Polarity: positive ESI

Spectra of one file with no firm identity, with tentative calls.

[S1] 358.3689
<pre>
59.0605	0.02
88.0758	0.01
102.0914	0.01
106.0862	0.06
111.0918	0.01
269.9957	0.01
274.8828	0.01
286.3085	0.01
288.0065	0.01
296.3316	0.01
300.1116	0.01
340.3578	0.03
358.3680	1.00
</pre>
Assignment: Best ion formula, uncertain: C22H48NO2+. Estimated probability 0.88.
Annotated peaks: 88.0758 C4H10NO+ | 102.0914 C5H12NO+ | 106.0862 C4H12NO2+ | 296.3316 C20H42N+ | 340.3578 C22H46NO+ | 358.3680 C22H48NO2+ (precursor)

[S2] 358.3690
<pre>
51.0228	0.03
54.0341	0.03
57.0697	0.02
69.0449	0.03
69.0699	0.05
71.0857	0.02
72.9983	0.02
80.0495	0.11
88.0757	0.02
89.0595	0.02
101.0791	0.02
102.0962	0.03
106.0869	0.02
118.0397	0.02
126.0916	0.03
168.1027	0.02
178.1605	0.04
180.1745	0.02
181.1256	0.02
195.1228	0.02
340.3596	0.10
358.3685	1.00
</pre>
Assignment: Fragments with one fitting formula: 126.0916 C7H12NO+, 118.0397 C6H4N3+, 106.0869 C4H12NO2+, 89.0595 C4H9O2+, 88.0757 C4H10NO+, 80.0495 C5H6N+, 71.0857 C5H11+, 69.0699 C5H9+, 69.0449 C3H5N2+, 57.0697 C4H9+, 54.0341 C3H4N+, 51.0228 C4H3+. Possible markers: 89.0595 (polyethylene glycol unit).

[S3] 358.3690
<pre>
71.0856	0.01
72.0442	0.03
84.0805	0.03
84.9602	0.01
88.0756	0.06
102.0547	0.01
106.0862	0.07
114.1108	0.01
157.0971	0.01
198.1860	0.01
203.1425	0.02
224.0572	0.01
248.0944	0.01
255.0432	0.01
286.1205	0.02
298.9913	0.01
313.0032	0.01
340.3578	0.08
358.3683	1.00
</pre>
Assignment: Best ion formula, uncertain: C22H48NO2+. Estimated probability 0.84.
Annotated peaks: 71.0856 C5H11+ | 72.0442 C3H6NO+ | 84.0805 C5H10N+ | 88.0756 C4H10NO+ | 106.0862 C4H12NO2+ | 340.3578 C22H46NO+ | 358.3683 C22H48NO2+ (precursor)

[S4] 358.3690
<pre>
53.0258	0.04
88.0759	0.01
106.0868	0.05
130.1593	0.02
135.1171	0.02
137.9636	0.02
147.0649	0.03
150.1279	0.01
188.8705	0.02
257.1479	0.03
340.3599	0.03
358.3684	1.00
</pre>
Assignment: Best ion formula, uncertain: C22H48NO2+.

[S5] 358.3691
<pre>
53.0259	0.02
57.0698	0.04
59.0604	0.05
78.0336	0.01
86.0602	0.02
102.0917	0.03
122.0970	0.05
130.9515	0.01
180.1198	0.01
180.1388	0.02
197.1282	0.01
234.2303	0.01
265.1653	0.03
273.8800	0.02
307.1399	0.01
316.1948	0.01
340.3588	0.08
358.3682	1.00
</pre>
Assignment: Ion formula C22H48NO2+; adduct and structure open.

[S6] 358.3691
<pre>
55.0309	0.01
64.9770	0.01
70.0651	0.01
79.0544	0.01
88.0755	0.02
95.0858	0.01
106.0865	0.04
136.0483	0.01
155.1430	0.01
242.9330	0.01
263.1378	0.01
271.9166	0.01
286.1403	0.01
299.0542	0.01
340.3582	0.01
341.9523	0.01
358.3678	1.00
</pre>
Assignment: Best ion formula, uncertain: C22H48NO2+. Estimated probability 0.76.
Annotated peaks: 70.0651 C4H8N+ | 79.0544 C6H7+ | 88.0755 C4H10NO+ | 95.0858 C7H11+ | 106.0865 C4H12NO2+ | 155.1430 C10H19O+ | 340.3582 C22H46NO+ | 358.3678 C22H48NO2+ (precursor)
Chance of each structure: behenic-acid, CCCCCCCCCCCCCCCCCCCCCC(=O)O as [M+NH4]+: 0.13 | Stearyldiethanolamine, CCCCCCCCCCCCCCCCCCN(CCO)CCO as [M+H]+: 0.03 | something else: 0.84

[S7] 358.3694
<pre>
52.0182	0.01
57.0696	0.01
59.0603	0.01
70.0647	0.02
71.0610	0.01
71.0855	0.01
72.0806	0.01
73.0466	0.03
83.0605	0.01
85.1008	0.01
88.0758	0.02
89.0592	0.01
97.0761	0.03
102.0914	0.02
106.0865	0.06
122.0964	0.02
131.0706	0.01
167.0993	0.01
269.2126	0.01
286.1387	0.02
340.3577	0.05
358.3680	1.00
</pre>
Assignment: Best ion formula, uncertain: C22H48NO2+. Estimated probability 0.82.
Annotated peaks: 57.0696 C4H9+ | 70.0647 C4H8N+ | 71.0855 C5H11+ | 72.0806 C4H10N+ | 85.1008 C6H13+ | 88.0758 C4H10NO+ | 102.0914 C5H12NO+ | 106.0865 C4H12NO2+ | 340.3577 C22H46NO+ | 358.3680 C22H48NO2+ (precursor)
Chance of each structure for C22H47NO2 [M+H]+: Stearyldiethanolamine, CCCCCCCCCCCCCCCCCCN(CCO)CCO: 0.14 | something else: 0.86

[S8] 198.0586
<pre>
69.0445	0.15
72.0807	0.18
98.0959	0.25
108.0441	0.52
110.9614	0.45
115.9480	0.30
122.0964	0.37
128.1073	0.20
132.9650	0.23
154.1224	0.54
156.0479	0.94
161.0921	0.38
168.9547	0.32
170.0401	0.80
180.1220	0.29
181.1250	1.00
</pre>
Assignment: Best ion formula, uncertain: C9H12NO2S+.

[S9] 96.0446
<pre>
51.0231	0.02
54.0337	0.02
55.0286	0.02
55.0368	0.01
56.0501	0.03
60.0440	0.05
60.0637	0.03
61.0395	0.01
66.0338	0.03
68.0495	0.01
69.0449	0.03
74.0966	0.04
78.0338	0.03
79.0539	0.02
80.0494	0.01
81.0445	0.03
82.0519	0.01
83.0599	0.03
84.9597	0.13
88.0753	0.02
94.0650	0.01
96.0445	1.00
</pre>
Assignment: Likely formula C5H5NO ([M+H]+, ion C5H6NO+).

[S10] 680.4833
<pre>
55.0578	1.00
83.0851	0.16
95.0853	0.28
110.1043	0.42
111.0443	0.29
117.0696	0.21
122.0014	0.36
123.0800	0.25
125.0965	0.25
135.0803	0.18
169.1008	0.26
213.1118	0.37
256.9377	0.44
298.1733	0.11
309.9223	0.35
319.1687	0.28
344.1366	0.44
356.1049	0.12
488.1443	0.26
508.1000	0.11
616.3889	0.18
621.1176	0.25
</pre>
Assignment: Fragments with one fitting formula: 169.1008 C13H13+, 135.0803 C9H11O+, 125.0965 C8H13O+, 117.0696 C9H9+, 111.0443 C6H7O2+, 95.0853 C7H11+, 83.0851 C6H11+.

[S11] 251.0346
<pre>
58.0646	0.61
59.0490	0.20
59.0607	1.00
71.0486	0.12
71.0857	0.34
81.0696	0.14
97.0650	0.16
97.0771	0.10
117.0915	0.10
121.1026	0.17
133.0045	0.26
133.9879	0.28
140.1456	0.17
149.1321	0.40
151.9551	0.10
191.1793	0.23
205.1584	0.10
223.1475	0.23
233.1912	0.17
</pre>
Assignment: Fragments with one fitting formula: 97.0650 C6H9O+, 71.0857 C5H11+, 59.0607 C2H7N2+, 59.0490 C3H7O+, 58.0646 C3H8N+.

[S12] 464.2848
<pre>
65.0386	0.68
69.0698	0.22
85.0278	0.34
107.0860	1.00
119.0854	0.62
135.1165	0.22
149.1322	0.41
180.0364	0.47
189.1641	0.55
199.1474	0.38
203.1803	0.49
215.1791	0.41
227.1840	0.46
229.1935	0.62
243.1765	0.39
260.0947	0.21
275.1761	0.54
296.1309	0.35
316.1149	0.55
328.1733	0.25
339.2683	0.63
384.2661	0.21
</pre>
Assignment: Best ion formula, uncertain: C26H42NO4S+. Estimated probability 0.57.
Annotated peaks: 65.0386 C5H5+ | 69.0698 C5H9+ | 85.0278 C4H5O2+ | 107.0860 C8H11+ | 119.0854 C9H11+ | 135.1165 C10H15+ | 149.1322 C11H17+ | 189.1641 C14H21+ | 199.1474 C15H19+ | 203.1803 C15H23+ | 215.1791 C16H23+ | 260.0947 C11H18NO4S+ | 296.1309 C15H22NO3S+ | 339.2683 C24H35O+ | 384.2661 C25H36O3+•

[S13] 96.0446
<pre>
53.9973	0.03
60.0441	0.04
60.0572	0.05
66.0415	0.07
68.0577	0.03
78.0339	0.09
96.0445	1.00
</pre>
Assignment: Likely formula C5H5NO ([M+H]+, ion C5H6NO+).

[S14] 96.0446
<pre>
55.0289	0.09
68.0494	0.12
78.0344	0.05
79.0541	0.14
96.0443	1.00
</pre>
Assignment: Likely formula C5H5NO ([M+H]+, ion C5H6NO+).

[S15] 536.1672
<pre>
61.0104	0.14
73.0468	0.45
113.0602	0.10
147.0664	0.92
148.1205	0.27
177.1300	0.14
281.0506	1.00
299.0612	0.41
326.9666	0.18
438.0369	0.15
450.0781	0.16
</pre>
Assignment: Fragments with one fitting formula: 147.0664 C7H7N4+, 113.0602 C6H9O2+.

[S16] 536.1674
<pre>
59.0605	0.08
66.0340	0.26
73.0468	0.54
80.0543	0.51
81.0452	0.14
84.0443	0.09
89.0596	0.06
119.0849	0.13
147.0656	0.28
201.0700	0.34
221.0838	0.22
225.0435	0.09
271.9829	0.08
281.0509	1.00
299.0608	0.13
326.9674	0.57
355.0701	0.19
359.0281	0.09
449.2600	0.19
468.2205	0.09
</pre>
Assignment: Fragments with one fitting formula: 119.0849 C9H11+, 89.0596 C4H9O2+, 84.0443 C4H6NO+, 81.0452 C4H5N2+, 66.0340 C4H4N+, 59.0605 C2H7N2+.

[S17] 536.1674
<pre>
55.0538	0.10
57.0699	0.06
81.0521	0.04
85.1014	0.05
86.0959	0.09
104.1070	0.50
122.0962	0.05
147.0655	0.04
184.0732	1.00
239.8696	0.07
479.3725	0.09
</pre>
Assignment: Fragments with one fitting formula: 104.1070 C5H14NO+, 86.0959 C5H12N+, 57.0699 C4H9+, 55.0538 C4H7+. Possible markers: 104.1070 (choline).

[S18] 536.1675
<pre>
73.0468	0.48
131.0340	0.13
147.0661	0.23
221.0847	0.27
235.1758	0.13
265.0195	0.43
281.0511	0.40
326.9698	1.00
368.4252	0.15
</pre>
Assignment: Reads as siloxane background ion. Estimated probability 0.95.

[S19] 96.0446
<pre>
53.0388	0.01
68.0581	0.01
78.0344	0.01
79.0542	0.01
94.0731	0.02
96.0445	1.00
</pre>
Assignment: Likely formula C5H5NO ([M+H]+, ion C5H6NO+).

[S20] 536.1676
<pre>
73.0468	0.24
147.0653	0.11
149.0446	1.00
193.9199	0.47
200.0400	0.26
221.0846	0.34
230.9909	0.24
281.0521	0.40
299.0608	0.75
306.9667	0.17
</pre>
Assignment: Fragments with one fitting formula: 149.0446 C5H9O5+, 147.0653 C6H11O4+.

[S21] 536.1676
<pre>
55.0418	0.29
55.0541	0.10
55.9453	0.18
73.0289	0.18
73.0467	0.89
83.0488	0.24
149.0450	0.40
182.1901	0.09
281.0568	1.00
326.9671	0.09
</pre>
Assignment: Fragments with one fitting formula: 73.0289 C3H5O2+, 55.0541 C4H7+.

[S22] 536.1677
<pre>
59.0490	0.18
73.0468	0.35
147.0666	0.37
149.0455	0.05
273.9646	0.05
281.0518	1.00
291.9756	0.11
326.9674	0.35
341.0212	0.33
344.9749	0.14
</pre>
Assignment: Reads as siloxane background ion. Estimated probability 0.95.
